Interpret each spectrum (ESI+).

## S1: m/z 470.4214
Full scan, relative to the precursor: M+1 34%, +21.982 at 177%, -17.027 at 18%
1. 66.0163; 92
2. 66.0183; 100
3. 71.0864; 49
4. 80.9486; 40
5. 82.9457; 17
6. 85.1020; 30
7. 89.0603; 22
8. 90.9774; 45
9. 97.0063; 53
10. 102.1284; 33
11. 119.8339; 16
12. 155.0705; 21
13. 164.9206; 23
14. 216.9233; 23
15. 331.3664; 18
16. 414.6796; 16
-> Ion formula probably C28H56NO4+. Eluted at 8.3 min. Energy setting: 27.5.

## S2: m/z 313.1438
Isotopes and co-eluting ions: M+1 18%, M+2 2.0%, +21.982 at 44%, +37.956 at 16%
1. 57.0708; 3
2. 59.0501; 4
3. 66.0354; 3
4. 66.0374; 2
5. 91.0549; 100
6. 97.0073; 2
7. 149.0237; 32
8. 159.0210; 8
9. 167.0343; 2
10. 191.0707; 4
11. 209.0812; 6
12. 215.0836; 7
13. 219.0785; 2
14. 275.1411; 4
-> [M+H]+ of C19H20O4; probably Benzyl butyl phthalate, CCCCOC(=O)c1ccccc1C(=O)OCc1ccccc1 or a near isomer. Eluted at 8.3 min. Energy setting: 27.5.
Possible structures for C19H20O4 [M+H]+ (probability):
Benzyl butyl phthalate, CCCCOC(=O)c1ccccc1C(=O)OCc1ccccc1 83%
other 17%

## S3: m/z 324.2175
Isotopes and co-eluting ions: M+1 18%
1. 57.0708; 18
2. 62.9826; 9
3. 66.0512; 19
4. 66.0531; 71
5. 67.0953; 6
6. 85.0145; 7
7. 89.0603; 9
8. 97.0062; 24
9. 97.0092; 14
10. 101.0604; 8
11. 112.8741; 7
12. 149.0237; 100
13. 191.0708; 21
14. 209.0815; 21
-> Ion formula probably C18H30NO4+. Much of the strong signal is not assigned to this ion. Eluted at 8.3 min. Energy setting: 27.5.

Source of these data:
Organism: Homo sapiens
Instrument: Thermo Q Exactive Orbitrap
Run details: treatment: adipogenic differentiation cocktail; material: Adipocyte spheroids; extract: ACN phase; method: ACN phase; reversed phase C18; positive mode; time: day 19; strain: TERT-hWA
Title: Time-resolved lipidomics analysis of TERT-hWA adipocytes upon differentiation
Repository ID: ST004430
